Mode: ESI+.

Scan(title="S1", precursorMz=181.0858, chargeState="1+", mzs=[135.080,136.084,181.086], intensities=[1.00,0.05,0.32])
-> Ion C10H13O3+, likely [M+H]+ of C10H12O3; structure open. Confidence 0.81. Retention time: 225 s.

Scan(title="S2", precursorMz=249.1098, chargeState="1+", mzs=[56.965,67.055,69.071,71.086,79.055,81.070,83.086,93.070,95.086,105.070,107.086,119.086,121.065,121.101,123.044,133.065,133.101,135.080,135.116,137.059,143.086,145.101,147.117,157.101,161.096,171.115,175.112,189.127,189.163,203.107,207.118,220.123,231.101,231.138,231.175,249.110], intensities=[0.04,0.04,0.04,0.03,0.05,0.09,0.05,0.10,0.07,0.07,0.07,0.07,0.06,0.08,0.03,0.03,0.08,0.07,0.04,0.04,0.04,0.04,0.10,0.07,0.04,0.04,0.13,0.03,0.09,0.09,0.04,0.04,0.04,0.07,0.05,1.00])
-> Assigned ions: 175.112 C12H15O+, 147.117 C11H15+, 133.101 C10H13+, 121.101 C9H13+, 93.070 C7H9+, 81.070 C6H9+. Best ion formula, uncertain: C12H18NaO4+. Confidence 0.55. Retention time: 226 s.

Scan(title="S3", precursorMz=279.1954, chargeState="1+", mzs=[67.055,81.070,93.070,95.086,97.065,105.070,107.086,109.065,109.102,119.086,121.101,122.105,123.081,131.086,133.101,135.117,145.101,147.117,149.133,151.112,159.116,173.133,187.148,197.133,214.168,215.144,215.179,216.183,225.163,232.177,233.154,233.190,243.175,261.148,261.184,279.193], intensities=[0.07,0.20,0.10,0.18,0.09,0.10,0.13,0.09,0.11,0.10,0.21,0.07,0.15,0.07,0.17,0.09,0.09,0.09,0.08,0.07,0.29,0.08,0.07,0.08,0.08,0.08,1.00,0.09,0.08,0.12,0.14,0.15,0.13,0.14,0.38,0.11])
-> Ion C17H27O3+, likely [M+H]+ of C17H26O3; structure open. Confidence 0.75. Retention time: 227 s.

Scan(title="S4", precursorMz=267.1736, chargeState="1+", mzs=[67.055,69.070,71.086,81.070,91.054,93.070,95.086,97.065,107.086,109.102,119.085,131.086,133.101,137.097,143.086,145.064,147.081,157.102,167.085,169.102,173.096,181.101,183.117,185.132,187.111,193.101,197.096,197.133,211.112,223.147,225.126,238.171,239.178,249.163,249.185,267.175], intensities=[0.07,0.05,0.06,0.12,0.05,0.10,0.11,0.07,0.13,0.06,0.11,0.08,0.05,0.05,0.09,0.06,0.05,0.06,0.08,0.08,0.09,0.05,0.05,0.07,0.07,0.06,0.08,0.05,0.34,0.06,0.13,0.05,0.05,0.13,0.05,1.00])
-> Neutral losses: H2O to 249.163, CO to 239.178, C3H6 to 225.126, C4H8 to 211.112. Small ions: 119.085 C9H11+, 107.086 C8H11+, 95.086 C7H11+, 93.070 C7H9+, 81.070 C6H9+. Retention time: 230 s.

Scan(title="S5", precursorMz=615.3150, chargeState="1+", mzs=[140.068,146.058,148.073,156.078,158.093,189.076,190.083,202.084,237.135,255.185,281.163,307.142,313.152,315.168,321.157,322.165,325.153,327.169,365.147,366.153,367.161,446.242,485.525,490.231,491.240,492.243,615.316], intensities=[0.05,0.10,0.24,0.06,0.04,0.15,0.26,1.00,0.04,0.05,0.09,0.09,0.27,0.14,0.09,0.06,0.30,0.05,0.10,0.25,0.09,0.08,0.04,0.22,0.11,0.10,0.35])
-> Fragments: 490.231 C26H33N3NaO5+, 325.153 C17H22N2NaO3+, 313.152 C13H21N4O5+, 202.084 C10H13NNaO2+, 190.083 C6H12N3O4+, 148.073 C7H11NNaO+. [M+Na]+ of C33H44N4O6; best candidate, uncertain: Urobilinogen, CCC1=C(C)C(Cc2[nH]c(Cc3[nH]c(CC4NC(=O)C(C)=C4CC)c(C)c3CCC(=O)O)c(CCC(=O)O)c2C)NC1=O. Likely class: Tetrapyrroles and derivatives. Confidence 0.67. Retention time: 231 s.
Ranked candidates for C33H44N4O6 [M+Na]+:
  Urobilinogen, CCC1=C(C)C(Cc2[nH]c(Cc3[nH]c(CC4NC(=O)C(C)=C4CC)c(C)c3CCC(=O)O)c(CCC(=O)O)c2C)NC1=O (67%)
  CCC1=C(C)C(Cc2[nH]c(Cc3[nH]c(CC4NC(=O)C(CC)=C4C)c(C)c3CCC(=O)O)c(CCC(=O)O)c2C)NC1=O (8%)
  something else (25%)

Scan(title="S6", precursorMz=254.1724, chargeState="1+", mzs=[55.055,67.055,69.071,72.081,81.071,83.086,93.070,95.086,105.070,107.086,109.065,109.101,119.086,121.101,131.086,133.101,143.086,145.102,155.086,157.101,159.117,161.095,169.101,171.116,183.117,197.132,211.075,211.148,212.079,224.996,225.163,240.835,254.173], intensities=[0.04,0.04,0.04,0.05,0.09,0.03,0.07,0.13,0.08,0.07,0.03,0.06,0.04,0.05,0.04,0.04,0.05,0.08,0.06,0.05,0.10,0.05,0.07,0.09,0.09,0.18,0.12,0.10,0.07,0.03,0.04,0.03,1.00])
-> Ion C12H25NNaO3+, likely [M+Na]+ of C12H25NO3; structure open. This ion alone may not settle the call. Confidence 0.77. Retention time: 232 s.

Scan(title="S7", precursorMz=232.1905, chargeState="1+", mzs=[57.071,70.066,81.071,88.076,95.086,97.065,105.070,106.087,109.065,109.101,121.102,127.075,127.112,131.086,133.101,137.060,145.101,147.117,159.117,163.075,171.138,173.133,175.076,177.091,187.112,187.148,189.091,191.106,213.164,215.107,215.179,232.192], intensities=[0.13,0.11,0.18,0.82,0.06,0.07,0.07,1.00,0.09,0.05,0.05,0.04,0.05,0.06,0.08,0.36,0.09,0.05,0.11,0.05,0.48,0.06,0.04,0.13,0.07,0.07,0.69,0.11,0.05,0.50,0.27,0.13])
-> Fragment formulas: 171.138 C10H19O2+, 106.087 C4H12NO2+, 88.076 C4H10NO+, 81.071 C6H9+. Ion C12H26NO3+, likely [M+H]+ of C12H25NO3; structure open. Confidence 0.83. Retention time: 233 s.
Ranked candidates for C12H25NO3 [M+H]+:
  N,N-bis(2-hydroxyethyl)octanamide, CCCCCCCC(=O)N(CCO)CCO (40%)
  something else (60%)

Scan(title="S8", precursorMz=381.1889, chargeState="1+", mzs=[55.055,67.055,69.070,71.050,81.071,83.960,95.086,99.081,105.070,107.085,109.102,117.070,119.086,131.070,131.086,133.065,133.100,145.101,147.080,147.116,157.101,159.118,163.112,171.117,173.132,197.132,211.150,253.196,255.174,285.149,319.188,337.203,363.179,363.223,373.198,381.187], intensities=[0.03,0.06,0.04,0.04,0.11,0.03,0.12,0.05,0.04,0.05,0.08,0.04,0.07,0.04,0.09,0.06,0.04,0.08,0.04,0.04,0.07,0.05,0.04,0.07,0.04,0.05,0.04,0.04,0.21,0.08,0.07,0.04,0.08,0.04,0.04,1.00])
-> Neutral losses: H2O to 363.179. Small ions: 171.117 C13H15+, 145.101 C11H13+, 131.086 C10H11+, 95.086 C7H11+, 81.071 C6H9+. Retention time: 233 s.

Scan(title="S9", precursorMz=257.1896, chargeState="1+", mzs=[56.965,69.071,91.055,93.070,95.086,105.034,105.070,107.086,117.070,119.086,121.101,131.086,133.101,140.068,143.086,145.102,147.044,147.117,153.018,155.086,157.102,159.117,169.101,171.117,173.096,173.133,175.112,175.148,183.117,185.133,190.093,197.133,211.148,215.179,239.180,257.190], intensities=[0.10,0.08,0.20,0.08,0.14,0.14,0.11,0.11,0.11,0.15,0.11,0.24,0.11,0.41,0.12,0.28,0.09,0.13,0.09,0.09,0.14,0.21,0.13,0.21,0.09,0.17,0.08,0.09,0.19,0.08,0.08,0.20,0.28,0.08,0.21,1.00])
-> Fragment formulas: 211.148 C16H19+, 171.117 C13H15+, 145.102 C11H13+, 131.086 C10H11+. Best ion formula, uncertain: C18H25O+. Confidence 0.80. Retention time: 237 s.
Ranked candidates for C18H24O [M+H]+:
  CC12CCC3C(C=C4C=CCCC43C)C1CCC2=O (21%)
  CC12CCC3C(=CCC4=C3CCCC4)C1CCC2=O (6%)
  CC12CC=C3C4CC=CCC4CCC3C1CCC2=O (5%)
  something else (68%)

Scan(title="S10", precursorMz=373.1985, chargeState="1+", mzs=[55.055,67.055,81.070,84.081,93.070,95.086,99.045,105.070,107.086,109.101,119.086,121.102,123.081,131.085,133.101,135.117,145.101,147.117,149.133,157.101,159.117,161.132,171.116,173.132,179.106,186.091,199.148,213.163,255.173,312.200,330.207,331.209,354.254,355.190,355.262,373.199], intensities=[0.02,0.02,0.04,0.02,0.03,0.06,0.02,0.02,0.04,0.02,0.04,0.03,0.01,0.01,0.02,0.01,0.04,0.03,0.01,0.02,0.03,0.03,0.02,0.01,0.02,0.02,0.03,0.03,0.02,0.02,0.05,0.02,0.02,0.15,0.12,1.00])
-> Neutral losses: H2O to 355.190. Small ions: 145.101 C11H13+, 119.086 C9H11+, 107.086 C8H11+, 95.086 C7H11+, 81.070 C6H9+. Retention time: 238 s.

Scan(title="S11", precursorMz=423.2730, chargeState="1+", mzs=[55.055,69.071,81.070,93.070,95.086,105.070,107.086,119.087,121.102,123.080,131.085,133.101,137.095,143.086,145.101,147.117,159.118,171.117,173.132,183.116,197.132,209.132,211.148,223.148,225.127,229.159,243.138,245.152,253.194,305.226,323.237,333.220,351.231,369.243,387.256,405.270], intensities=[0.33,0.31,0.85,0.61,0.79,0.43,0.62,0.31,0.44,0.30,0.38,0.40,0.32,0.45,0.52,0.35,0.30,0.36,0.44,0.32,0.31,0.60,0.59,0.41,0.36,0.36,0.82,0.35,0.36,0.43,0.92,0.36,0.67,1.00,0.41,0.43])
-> Neutral losses: 3 H2O to 369.243. Small ions: 145.101 C11H13+, 107.086 C8H11+, 95.086 C7H11+, 93.070 C7H9+, 81.070 C6H9+. Retention time: 241 s.

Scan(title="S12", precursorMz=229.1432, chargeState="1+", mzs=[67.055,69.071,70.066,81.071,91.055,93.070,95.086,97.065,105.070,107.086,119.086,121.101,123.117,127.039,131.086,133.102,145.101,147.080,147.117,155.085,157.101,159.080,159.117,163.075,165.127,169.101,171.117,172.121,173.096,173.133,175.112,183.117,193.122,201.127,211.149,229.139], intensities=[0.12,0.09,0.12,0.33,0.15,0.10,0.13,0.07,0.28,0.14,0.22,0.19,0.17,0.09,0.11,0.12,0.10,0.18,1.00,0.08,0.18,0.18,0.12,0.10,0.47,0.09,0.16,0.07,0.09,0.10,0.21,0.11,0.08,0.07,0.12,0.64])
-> Neutral losses: 3 H2O to 175.112, CH2O2 + H2O to 165.127. Small ions: 165.127 C11H17O+, 123.117 C9H15+, 121.101 C9H13+, 107.086 C8H11+, 81.071 C6H9+. Retention time: 242 s.

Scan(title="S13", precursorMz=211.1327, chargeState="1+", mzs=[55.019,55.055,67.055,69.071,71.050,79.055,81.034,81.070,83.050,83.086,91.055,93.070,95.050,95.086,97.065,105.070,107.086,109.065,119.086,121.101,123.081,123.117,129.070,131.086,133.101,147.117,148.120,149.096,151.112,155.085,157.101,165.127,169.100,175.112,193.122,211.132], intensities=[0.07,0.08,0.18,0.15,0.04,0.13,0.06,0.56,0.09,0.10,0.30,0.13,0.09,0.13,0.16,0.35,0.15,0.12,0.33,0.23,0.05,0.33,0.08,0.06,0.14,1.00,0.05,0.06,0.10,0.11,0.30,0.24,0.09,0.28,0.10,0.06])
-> Fragment formulas: 147.117 C11H15+, 81.070 C6H9+. Tentatively the lipid FA 12:2;O2 (C12H20O4, [M+H-H2O]+). Confidence 0.50. Retention time: 242 s.

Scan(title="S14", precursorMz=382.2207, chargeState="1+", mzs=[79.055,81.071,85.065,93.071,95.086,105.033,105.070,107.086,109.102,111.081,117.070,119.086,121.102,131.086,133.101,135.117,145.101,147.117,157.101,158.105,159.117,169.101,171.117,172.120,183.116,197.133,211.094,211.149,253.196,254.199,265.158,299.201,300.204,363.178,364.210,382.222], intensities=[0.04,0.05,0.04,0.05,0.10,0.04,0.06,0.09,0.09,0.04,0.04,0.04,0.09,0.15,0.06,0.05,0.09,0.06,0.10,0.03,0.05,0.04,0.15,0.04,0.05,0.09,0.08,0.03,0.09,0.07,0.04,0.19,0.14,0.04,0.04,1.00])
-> Ion C18H33NNaO6+, likely [M+Na]+ of C18H33NO6; structure open. This ion alone may not settle the call. Confidence 0.88. Retention time: 244 s.

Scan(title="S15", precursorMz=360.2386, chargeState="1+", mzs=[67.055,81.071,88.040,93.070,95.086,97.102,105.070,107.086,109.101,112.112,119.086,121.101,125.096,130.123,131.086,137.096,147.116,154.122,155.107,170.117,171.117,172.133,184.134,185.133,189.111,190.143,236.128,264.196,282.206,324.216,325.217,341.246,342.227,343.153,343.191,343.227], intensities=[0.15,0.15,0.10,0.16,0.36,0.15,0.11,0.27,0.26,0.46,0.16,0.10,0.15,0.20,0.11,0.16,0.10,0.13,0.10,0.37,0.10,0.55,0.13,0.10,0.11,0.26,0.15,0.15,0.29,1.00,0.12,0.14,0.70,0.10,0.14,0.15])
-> Main product ions: 172.133 C9H18NO2+, 170.117 C9H16NO2+, 112.112 C7H14N+. Ion C18H34NO6+, likely [M+H]+ of C18H33NO6; structure open. Confidence 0.95. Retention time: 244 s.

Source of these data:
Organism: Rattus norvegicus
Instrument: Q Exactive
Preparation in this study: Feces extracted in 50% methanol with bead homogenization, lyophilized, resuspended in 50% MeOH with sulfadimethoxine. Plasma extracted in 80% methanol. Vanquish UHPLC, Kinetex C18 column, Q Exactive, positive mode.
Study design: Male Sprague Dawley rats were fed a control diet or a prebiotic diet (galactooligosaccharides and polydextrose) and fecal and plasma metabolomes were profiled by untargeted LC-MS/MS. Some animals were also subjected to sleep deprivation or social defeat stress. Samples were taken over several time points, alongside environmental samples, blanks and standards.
Latitude and longitude as deposited: 42.06 N, 87.67 W
Material: feces
Time: time point 2
Treatment: control diet
Strain: Sprague Dawley
Method: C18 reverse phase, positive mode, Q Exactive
Extract: methanol-water methanol-water (1:1)
Project: ONR Primary - Stool and Plasma
Keywords: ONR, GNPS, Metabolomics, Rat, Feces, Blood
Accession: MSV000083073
